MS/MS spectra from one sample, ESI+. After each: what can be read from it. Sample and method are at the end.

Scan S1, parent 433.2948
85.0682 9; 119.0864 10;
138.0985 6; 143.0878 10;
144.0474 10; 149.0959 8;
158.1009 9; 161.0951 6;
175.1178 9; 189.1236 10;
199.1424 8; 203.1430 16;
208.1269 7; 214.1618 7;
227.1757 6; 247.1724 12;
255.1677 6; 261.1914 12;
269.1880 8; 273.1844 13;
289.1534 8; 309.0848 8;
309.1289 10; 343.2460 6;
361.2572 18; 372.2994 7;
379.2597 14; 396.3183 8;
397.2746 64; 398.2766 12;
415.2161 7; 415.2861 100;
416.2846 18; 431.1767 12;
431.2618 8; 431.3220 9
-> Ion formula C26H41O5+; adduct and structure open. tR 279 s.

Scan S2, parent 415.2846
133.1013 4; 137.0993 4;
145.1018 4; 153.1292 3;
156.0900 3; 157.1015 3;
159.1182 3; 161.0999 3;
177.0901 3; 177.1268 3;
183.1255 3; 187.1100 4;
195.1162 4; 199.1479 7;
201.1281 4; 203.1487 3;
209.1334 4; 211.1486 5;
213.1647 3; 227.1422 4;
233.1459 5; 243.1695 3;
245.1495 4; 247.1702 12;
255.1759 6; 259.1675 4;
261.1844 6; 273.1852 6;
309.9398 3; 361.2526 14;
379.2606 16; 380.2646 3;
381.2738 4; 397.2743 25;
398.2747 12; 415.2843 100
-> Ion formula C26H39O4+; adduct and structure open. tR 279 s.

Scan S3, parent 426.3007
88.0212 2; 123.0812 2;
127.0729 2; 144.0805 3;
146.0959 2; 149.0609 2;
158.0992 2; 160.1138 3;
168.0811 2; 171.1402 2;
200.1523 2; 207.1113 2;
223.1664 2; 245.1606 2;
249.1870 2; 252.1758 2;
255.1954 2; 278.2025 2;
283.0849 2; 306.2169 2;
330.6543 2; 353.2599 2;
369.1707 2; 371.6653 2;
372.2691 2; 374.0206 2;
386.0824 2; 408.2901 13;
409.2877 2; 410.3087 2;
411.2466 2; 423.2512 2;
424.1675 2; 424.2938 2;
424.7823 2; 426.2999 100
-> Ion formula probably C27H40NO3+. tR 279 s.

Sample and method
Organism: Homo sapiens
MS platform: maXis impact HD
Study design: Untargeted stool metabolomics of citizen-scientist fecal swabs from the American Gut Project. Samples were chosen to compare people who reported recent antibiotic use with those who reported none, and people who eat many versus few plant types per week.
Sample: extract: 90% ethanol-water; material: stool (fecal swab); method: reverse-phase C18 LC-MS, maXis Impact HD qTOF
Project: American Gut Phase 1 - Metabolomics
